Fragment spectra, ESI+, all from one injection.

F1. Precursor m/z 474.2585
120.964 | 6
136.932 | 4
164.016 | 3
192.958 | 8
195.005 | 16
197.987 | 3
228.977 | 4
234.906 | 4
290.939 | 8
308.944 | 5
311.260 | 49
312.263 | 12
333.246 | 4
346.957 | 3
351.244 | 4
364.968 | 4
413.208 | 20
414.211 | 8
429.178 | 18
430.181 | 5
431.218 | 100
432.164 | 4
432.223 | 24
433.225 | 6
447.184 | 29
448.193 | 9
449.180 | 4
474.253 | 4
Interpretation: Tentatively the lipid LPE 16:1 (C21H42NO7P, [M+Na]+). (p = 0.51). Retention 5.6 min.
Fragment ions: 311.260: C19H35O3+ loss of C2H7NNaO4P; 413.208: C19H35NaO6P+ loss of C2H7NO; 431.218: C19H37NaO7P+ loss of C2H5N

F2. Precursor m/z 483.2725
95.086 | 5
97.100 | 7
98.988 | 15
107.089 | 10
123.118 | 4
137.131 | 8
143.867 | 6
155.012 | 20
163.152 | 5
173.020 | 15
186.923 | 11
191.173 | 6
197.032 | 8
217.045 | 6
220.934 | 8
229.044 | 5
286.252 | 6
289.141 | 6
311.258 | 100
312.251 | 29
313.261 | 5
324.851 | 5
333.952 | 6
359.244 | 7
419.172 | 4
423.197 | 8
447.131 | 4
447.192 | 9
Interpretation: Ion C22H44O9P+, likely [M+H]+ of C22H43O9P; structure open. Class: Glycerophospholipids. A better scan would help confirm this. (p = 0.92). Retention 5.7 min.
Fragment ions: 95.086: C7H11+; 97.100: C7H13+; 123.118: C9H15+; 173.020: C3H10O6P+; 289.141: C10H26O7P+ loss of C12H18O2; 311.258: C19H35O3+ loss of C3H9O6P; 359.244: C19H35O6+ loss of C3H9O3P

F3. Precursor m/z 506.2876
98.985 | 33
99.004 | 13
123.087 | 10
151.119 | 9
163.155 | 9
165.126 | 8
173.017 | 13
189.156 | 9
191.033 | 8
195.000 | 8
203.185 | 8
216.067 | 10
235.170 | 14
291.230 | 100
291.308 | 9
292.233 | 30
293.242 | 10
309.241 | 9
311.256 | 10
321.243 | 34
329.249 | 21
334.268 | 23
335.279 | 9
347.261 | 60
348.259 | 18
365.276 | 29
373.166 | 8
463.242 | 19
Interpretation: Ion formula probably C24H45NO8P+. Class: Glycerophospholipids. (p = 0.60). Retention 5.7 min.
Fragment ions: 98.985: H4O4P+; 165.126: C11H17O+; 216.067: C12H10NO3+; 235.170: C15H23O2+; 291.230: C19H31O2+; 309.241: C19H33O3+ loss of C5H12NO5P; 311.256: C19H35O3+ loss of C5H10NO5P; 321.243: C20H33O3+ loss of C4H12NO5P; 329.249: C22H33O2+ loss of C2H12NO6P; 335.279: C18H39O5+ loss of C6H6NO3P; 347.261: C22H35O3+ loss of C2H10NO5P

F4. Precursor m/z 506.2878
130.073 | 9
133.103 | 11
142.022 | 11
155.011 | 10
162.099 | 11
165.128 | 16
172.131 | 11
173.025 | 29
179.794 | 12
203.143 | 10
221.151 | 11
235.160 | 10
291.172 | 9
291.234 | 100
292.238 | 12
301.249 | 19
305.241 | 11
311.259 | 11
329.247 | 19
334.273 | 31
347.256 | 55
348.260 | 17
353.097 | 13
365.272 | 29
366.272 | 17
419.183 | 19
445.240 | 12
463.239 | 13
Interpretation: Ion formula probably C24H45NO8P+. Class: Glycerophospholipids. (p = 0.60). Retention 5.8 min.
Fragment ions: 155.011: C3H8O5P+; 165.128: C11H17O+; 203.143: C14H19O+; 291.172: C14H28O4P+; 291.234: C19H31O2+; 311.259: C19H35O3+ loss of C5H10NO5P; 329.247: C22H33O2+ loss of C2H12NO6P; 334.273: C21H36NO2+ loss of C3H9O6P; 347.256: C22H35O3+ loss of C2H10NO5P; 365.272: C22H37O4+ loss of C2H8NO4P; 419.183: C19H32O8P+ loss of C5H13N

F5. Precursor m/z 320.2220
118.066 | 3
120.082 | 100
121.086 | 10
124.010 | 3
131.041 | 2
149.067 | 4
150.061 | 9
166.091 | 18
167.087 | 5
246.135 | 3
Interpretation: Likely Phe-C10:0, CCCCCCCCCC(=O)NC(Cc1ccccc1)C(=O)O (C19H29NO3, [M+H]+). Class: Carboxylic acids and derivatives. (p = 0.75). Retention 5.9 min.
Structure candidates for C19H29NO3 [M+H]+, most likely first: Phe-C10:0, CCCCCCCCCC(=O)NC(Cc1ccccc1)C(=O)O (75%); other (25%)
Fragment ions: 120.082: C8H10N+ phenylalanine immonium; 167.087: C13H11+ loss of C6H19NO3

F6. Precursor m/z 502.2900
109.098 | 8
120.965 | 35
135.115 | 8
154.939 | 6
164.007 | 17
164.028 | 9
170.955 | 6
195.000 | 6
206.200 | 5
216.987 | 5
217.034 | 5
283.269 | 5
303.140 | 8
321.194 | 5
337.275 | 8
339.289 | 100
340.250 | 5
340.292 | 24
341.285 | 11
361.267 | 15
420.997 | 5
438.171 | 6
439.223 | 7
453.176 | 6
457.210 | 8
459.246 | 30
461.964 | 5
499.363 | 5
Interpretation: Probably LPE 18:1, C23H46NO7P, as [M+Na]+. (p = 0.82). Retention 6.0 min.
Fragment ions: 154.939: CO7P+; 164.007: C2H8NNaO4P+; 216.987: C5H7NaO6P+; 337.275: C21H37O3+ loss of C2H9NNaO4P; 340.250: C19H34NO4+ loss of C4H12NaO3P; 459.246: C21H41NaO7P+ loss of C2H5N

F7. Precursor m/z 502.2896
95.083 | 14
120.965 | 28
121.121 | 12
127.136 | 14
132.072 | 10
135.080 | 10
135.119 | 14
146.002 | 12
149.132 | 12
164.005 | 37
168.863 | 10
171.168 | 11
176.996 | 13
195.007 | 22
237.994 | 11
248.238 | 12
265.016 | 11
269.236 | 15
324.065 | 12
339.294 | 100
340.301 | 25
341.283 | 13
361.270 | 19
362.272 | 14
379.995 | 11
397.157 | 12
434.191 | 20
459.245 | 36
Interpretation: The ion is C23H46NNaO7P+. Retention 6.0 min.

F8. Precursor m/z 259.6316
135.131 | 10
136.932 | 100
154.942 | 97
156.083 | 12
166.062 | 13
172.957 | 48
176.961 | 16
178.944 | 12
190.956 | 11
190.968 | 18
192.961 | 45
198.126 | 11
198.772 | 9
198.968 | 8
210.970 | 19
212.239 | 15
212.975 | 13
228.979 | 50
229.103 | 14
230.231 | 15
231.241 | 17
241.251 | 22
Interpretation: Reads as inorganic or metal-containing ion. (p = 0.80). Retention 6.1 min.

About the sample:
Organism or sample type: Vibrio mediterranei
Mass spectrometer: maXis
Setting: 20 °C
Method: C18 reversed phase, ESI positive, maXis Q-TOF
Material: bacterial culture
Treatment: monoculture
Project: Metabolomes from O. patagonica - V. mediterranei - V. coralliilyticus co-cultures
